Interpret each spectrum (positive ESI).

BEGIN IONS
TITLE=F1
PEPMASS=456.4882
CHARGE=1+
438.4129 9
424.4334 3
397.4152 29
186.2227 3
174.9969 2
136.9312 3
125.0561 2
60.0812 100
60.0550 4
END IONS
Mass differences fit C3H9N to 397.4152. Ranked ion formulas (unconfirmed): C28H62N3O+ 0.10. It comes off at 17.8 min.

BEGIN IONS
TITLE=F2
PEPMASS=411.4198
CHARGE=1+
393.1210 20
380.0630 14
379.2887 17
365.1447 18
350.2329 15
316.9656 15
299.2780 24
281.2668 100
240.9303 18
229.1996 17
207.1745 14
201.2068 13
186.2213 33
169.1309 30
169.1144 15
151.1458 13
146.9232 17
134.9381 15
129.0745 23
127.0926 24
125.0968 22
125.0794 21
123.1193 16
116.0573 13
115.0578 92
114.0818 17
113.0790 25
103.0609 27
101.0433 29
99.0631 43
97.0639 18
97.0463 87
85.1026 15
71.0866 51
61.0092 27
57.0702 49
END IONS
Not annotated. It comes off at 17.9 min.

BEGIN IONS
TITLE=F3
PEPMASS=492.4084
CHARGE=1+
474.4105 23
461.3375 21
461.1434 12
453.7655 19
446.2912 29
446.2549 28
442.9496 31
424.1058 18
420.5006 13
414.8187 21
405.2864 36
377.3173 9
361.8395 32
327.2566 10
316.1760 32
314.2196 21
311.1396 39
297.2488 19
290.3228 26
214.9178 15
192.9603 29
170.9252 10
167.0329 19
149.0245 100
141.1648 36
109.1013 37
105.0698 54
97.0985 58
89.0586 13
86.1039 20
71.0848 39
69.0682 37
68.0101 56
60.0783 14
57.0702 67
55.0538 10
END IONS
No annotation. It comes off at 17.9 min.

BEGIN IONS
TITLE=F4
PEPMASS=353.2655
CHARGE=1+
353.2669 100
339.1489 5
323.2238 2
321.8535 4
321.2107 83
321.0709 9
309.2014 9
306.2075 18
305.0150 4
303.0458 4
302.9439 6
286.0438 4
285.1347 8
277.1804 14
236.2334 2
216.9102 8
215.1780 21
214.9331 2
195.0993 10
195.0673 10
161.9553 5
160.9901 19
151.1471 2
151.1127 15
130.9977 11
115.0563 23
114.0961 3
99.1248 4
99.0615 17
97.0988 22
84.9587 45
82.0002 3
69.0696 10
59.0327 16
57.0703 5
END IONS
No annotation. It comes off at 17.9 min.

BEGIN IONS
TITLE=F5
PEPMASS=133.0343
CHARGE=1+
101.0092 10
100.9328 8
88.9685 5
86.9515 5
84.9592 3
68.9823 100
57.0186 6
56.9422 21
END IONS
Probably not a sample metabolite as such: magnesium adduct ion, MgC3H9O4+. It comes off at 18.0 min.

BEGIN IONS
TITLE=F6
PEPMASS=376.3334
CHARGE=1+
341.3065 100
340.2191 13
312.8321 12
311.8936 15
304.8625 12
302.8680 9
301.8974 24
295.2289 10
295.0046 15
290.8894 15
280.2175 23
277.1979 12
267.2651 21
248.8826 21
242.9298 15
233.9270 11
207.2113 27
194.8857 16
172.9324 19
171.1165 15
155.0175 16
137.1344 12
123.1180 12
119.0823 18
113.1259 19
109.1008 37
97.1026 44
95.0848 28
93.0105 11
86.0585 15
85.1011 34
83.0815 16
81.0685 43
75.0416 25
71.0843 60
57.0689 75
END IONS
Unassigned. It comes off at 18.0 min.

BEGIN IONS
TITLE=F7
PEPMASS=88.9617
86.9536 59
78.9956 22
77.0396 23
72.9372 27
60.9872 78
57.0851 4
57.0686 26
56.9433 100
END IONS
Reads as inorganic or metal-containing ion. It comes off at 18.1 min.

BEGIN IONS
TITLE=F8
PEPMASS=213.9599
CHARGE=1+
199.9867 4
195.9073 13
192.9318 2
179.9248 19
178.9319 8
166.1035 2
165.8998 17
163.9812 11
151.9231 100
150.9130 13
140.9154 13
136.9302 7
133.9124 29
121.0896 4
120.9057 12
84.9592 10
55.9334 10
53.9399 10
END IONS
Reads as inorganic or metal-containing ion. It comes off at 19.0 min.

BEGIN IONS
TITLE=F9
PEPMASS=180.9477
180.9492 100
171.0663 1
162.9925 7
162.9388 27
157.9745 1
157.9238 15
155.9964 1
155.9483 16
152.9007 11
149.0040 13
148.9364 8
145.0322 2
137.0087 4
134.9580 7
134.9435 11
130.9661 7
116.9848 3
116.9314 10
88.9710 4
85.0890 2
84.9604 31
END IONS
Reads as inorganic or metal-containing ion. This scan alone may not settle the call. It comes off at 19.0 min.

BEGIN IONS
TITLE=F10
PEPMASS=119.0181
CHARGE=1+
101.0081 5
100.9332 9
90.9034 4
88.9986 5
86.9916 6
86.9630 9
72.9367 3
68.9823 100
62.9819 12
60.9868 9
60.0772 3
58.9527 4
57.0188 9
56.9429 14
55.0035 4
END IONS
Reads as inorganic or metal-containing ion. It comes off at 19.1 min.

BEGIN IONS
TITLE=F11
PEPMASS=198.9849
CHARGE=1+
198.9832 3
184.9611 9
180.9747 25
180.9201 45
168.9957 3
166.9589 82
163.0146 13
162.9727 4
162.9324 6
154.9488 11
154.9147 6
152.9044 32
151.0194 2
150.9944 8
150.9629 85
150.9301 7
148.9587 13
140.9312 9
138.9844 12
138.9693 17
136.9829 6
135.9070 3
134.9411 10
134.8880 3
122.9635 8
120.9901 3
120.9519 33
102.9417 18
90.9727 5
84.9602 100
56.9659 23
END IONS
Reads as inorganic or metal-containing ion. It comes off at 19.3 min.

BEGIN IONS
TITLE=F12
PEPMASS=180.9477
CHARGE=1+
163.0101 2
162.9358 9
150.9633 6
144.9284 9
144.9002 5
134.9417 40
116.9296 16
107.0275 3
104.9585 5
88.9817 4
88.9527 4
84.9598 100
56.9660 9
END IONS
Reads as inorganic or metal-containing ion. It comes off at 19.6 min.

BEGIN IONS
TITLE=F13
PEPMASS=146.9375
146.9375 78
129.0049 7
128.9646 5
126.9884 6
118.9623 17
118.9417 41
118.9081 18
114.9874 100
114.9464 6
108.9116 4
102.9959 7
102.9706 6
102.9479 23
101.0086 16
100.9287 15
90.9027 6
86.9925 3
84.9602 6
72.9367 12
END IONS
Reads as inorganic or metal-containing ion. It comes off at 19.6 min.

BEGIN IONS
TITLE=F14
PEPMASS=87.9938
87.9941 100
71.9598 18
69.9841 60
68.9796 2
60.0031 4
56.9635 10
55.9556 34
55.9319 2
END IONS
Reads as inorganic or metal-containing ion. It comes off at 19.8 min.

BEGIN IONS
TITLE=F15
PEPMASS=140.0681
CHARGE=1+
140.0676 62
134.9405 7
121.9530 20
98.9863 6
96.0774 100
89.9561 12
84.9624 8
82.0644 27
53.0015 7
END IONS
Best ion formula, uncertain: C5H11NNaO2+. It comes off at 19.8 min.
Possible structures for C5H11NO2 [M+Na]+ (probability): VALINE, CC(C)C(N)C(=O)O, p=0.07 | Diethylcarbamic acid, CCN(CC)C(=O)O, p=0.03 | something else, p=0.90
Peaks: 82.0644 C5H8N+ (H3NaO2 lost) | 96.0774 C4H11NNa+ (CO2 lost) | 140.0676 precursor

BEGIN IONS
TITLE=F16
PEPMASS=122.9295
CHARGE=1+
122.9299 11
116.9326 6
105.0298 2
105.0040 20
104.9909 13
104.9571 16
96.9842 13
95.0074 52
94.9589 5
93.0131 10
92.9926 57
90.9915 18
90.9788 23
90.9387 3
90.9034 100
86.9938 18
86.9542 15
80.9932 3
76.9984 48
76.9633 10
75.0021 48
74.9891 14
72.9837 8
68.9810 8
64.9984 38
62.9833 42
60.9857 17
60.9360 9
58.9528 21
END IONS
Reads as inorganic or metal-containing ion. It comes off at 20.0 min.

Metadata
Sample origin: Mus musculus
Mass spectrometer: 6545 Q-TOF LC/MS
Material: bronchoalveolar lavage fluid
Health: ARDS model
Extract: chloroform-methanol-water (1:3:1)
Latitude and longitude as deposited: 40.00 N, 83.02 W
Treatment: LPS ARDS plus IL4 engineered EVs
Project: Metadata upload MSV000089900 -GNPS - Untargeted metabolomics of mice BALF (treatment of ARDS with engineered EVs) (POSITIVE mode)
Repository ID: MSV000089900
